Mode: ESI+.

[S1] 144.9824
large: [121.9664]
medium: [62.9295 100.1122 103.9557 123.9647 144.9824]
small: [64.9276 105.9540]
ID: Reads as inorganic or metal-containing ion. Observed at 8.1 min.

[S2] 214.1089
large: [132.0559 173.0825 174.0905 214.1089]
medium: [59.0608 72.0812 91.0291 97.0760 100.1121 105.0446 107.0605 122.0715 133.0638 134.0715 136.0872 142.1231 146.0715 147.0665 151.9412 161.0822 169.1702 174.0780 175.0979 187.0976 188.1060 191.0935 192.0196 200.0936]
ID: Composition C11H12N5+; not identified further. A better scan would help confirm this. Observed at 7.7 min.
Assigned peaks: 59.0608 C2H7N2+ (loss of C9H5N3); 91.0291 C5H3N2+ (loss of C6H9N3); 97.0760 C5H9N2+ (loss of C6H3N3); 105.0446 C6H5N2+ (loss of C5H7N3); 107.0605 C6H7N2+ (loss of C5H5N3); 122.0715 C6H8N3+ (loss of C5H4N2); 132.0559 C7H6N3+ (loss of C4H6N2); 133.0638 C7H7N3+•; 134.0715 C7H8N3+ (loss of C4H4N2); 136.0872 C7H10N3+ (loss of C4H2N2); 146.0715 C8H8N3+ (loss of C3H4N2); 147.0665 C7H7N4+ (loss of C4H5N); 161.0822 C8H9N4+ (loss of C3H3N); 173.0825 C9H9N4+ (loss of C2H3N); 174.0780 C8H8N5+ (loss of C3H4); 174.0905 C9H10N4+•; 175.0979 C9H11N4+ (loss of C2HN); 187.0976 C10H11N4+ (loss of HCN); 188.1060 C10H12N4+•; 200.0936 C10H10N5+ (loss of CH2); 214.1089 precursor

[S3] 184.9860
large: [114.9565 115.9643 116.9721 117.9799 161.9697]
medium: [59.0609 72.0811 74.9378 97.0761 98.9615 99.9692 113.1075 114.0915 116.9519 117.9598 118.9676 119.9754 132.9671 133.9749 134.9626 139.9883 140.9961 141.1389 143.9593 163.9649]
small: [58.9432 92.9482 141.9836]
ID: Reads as inorganic or metal-containing ion. A better scan would help confirm this. Observed at 7.8 min.

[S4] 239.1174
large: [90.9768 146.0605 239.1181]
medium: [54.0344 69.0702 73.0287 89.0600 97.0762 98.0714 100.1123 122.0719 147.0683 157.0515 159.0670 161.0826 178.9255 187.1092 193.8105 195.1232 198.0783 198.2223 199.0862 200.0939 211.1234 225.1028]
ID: Ion formula probably C15H15N2O+. A better scan would help confirm this. Observed at 7.8 min.

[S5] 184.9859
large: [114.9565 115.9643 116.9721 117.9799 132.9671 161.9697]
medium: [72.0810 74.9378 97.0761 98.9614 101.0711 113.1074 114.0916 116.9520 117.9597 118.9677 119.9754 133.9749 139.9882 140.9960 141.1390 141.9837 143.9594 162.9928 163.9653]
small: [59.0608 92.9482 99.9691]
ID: Reads as inorganic or metal-containing ion. A better scan would help confirm this. Observed at 8.2 min.

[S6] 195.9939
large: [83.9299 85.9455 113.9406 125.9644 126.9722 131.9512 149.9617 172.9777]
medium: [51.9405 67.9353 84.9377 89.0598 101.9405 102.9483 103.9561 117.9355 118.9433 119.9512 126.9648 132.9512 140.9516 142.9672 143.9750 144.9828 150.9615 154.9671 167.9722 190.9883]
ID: Reads as inorganic or metal-containing ion. Observed at 8.3 min.

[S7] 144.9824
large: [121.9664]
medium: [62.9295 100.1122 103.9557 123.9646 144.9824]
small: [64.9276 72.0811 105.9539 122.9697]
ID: Reads as inorganic or metal-containing ion. Observed at 8.0 min.

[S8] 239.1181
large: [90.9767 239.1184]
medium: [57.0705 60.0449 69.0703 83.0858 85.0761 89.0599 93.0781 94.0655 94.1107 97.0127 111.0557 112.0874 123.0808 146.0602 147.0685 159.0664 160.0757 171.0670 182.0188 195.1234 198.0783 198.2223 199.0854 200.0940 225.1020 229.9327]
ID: Ion C15H15N2O+, likely [M+H]+ of C15H14N2O; structure open. A better scan would help confirm this. Observed at 8.1 min.
Assigned peaks: 57.0705 C4H9+ (loss of C11H6N2O); 60.0449 C2H6NO+ (loss of C13H9N); 69.0703 C5H9+ (loss of C10H6N2O); 85.0761 C4H9N2+ (loss of C11H6O); 94.0655 C6H8N+ (loss of C9H7NO); 111.0557 C5H7N2O+ (loss of C10H8); 123.0808 C8H11O+ (loss of C7H4N2); 146.0602 C9H8NO+ (loss of C6H7N); 147.0685 C9H9NO+•; 160.0757 C10H10NO+ (loss of C5H5N); 198.0783 C12H10N2O+•; 200.0940 C12H12N2O+•; 225.1020 C14H13N2O+ (loss of CH2); 239.1184 precursor

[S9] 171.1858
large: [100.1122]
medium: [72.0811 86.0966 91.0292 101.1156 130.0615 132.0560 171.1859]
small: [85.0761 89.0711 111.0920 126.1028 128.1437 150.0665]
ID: Ion C10H23N2+, likely [M+H]+ of C10H22N2; structure open. Observed at 7.9 min.
Assigned peaks: 72.0811 C4H10N+ (loss of C6H13N); 86.0966 C5H12N+ (loss of C5H11N); 100.1122 C6H14N+ (loss of C4H9N); 128.1437 C8H18N+ (loss of C2H5N); 171.1859 precursor

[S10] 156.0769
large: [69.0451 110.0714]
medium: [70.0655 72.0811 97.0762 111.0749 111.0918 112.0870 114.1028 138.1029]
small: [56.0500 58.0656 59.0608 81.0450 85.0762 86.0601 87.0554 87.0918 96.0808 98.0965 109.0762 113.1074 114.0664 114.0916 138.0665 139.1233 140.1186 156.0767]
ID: [M+H]+ of C6H9N3O2; best candidate, uncertain: histidine, NC(Cc1c[nH]cn1)C(=O)O. Observed at 8.0 min.
Ranked candidates for C6H9N3O2 [M+H]+: histidine, NC(Cc1c[nH]cn1)C(=O)O (0.63); something else (0.37)
Assigned peaks: 69.0451 C3H5N2+ (loss of C3H5NO2); 70.0655 C4H8N+ (loss of C2H2N2O2); 72.0811 C4H10N+ (loss of C2N2O2); 97.0762 C5H9N2+ (loss of CHNO2); 110.0714 C5H8N3+ (loss of CH2O2); 112.0870 C5H10N3+ (loss of CO2); 156.0767 precursor

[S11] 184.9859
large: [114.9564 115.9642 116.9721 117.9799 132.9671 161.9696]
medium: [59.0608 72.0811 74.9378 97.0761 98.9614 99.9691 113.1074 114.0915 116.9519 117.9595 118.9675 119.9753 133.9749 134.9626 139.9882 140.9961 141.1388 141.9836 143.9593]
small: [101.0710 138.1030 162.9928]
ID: Reads as inorganic or metal-containing ion. A better scan would help confirm this. Observed at 8.0 min.

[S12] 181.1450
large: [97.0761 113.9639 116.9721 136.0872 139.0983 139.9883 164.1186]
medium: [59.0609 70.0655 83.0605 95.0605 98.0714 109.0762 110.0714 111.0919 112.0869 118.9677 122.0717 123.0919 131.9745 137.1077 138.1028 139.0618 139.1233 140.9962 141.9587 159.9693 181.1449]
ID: Composition C9H17N4+; not identified further. A better scan would help confirm this. Observed at 8.0 min.
Assigned peaks: 59.0609 C2H7N2+ (loss of C7H10N2); 70.0655 C4H8N+ (loss of C5H9N3); 83.0605 C4H7N2+ (loss of C5H10N2); 95.0605 C5H7N2+ (loss of C4H10N2); 97.0761 C5H9N2+ (loss of C4H8N2); 98.0714 C4H8N3+ (loss of C5H9N); 109.0762 C6H9N2+ (loss of C3H8N2); 110.0714 C5H8N3+ (loss of C4H9N); 111.0919 C6H11N2+ (loss of C3H6N2); 112.0869 C5H10N3+ (loss of C4H7N); 122.0717 C6H8N3+ (loss of C3H9N); 123.0919 C7H11N2+ (loss of C2H6N2); 136.0872 C7H10N3+ (loss of C2H7N); 137.1077 C8H13N2+ (loss of CH4N2); 138.1028 C7H12N3+ (loss of C2H5N); 139.0983 C6H11N4+ (loss of C3H6); 139.1233 C8H15N2+ (loss of CH2N2); 164.1186 C9H14N3+ (loss of NH3); 181.1449 precursor

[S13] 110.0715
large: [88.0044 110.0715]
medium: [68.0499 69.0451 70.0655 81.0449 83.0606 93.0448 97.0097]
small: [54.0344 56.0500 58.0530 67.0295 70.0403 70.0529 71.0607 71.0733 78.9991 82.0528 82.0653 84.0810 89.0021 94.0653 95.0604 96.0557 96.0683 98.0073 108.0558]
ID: Composition C5H8N3+; not identified further. Observed at 7.8 min.
Assigned peaks: 54.0344 C3H4N+ (loss of C2H4N2); 56.0500 C3H6N+ (loss of C2H2N2); 68.0499 C4H6N+ (loss of CH2N2); 69.0451 C3H5N2+ (loss of C2H3N); 70.0655 C4H8N+ (loss of CN2); 81.0449 C4H5N2+ (loss of CH3N); 83.0606 C4H7N2+ (loss of HCN); 93.0448 C5H5N2+ (loss of NH3); 96.0557 C4H6N3+ (loss of CH2); 110.0715 precursor

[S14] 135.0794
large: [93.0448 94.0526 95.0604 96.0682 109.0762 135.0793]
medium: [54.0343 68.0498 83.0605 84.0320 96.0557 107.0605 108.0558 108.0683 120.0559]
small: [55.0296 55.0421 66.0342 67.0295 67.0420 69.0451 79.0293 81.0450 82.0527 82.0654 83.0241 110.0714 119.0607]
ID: Neutral losses: HCN to 108.0683. Small ions: 120.0559 C6H6N3+, 108.0558 C5H6N3+, 107.0605 C6H7N2+, 96.0557 C4H6N3+, 95.0604 C5H7N2+, 93.0448 C5H5N2+, 68.0498 C4H6N+. Observed at 8.1 min.

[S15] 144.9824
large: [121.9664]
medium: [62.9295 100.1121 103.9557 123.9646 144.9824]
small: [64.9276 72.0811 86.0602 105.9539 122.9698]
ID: Reads as inorganic or metal-containing ion. Observed at 7.8 min.

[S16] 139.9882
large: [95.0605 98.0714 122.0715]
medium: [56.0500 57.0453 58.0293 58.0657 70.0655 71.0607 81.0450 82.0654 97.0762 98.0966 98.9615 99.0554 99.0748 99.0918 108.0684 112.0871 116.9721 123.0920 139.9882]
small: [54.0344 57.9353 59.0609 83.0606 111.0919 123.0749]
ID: No confident match or formula. Observed at 7.8 min.

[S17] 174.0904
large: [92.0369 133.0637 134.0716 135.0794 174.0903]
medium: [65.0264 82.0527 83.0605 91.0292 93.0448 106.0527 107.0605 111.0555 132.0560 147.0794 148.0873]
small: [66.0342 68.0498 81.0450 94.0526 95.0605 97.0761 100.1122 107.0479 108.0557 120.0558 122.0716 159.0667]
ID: Neutral losses: HCN to 147.0794. Small ions: 159.0667 C8H7N4+, 134.0716 C7H8N3+, 132.0560 C7H6N3+, 120.0558 C6H6N3+, 108.0557 C5H6N3+, 107.0605 C6H7N2+, 100.1122 C6H14N+, 97.0761 C5H9N2+, 68.0498 C4H6N+, 66.0342 C4H4N+. Observed at 7.9 min.

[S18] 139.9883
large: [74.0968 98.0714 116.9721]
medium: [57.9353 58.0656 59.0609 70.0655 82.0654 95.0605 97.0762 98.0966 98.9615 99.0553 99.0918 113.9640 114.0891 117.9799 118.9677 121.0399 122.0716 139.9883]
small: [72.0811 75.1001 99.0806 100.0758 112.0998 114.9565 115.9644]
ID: Reads as inorganic or metal-containing ion. A better scan would help confirm this. Observed at 8.3 min.

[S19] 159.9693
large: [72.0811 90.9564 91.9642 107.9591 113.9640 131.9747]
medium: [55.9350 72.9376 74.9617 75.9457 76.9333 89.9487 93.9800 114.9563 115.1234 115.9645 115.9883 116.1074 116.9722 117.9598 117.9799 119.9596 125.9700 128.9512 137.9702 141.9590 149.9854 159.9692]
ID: Reads as inorganic or metal-containing ion. Observed at 8.3 min.

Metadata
Mass spectrometer: Q Exactive
Run type: blank
Title: U19 T1000 Serum Untargeted Metabolomics
